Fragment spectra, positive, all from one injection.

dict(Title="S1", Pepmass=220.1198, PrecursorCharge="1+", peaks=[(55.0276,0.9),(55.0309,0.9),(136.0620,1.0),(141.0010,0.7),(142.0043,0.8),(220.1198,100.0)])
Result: The ion is C10H14N5O+. A better scan would help confirm this. Retention time: 5.8 min. Collision energy 30.

dict(Title="S2", Pepmass=279.1711, PrecursorCharge="1+", peaks=[(86.0965,5.0,"C5H12N+ loss of C10H11NO3"),(120.0811,100.0,"C8H10N+ loss of C7H13NO3"),(132.1024,4.0),(149.0242,3.5),(279.1713,10.2,"precursor")])
Result: Tentatively H-Phe-Leu-OH, CC(C)CC(NC(=O)C(N)Cc1ccccc1)C(=O)O or a related isomer (C15H22N2O3, [M+H]+). Likely class: Carboxylic acids and derivatives. Estimated probability 0.55. Retention time: 5.9 min. Collision energy 30.

dict(Title="S3", Pepmass=90.0916, peaks=[(70.0653,4.4),(72.0810,100.0,"C4H10N+ loss of H2O"),(90.0916,54.7,"precursor")])
Result: [M+H]+ of C4H11NO, probably Dimethylethanolamine, CN(C)CCO. Likely class: Organonitrogen compounds. Estimated probability 0.77. Retention time: 5.9 min. Collision energy 30.
Structure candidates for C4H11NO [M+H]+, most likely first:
  Dimethylethanolamine, CN(C)CCO, p=0.77
  none of these, p=0.23

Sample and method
Instrument: Thermo Q Exactive Plus Orbitrap
Method: HILIC, positive mode
Run type: pooled QC
This injection: material: Jejunum
Project: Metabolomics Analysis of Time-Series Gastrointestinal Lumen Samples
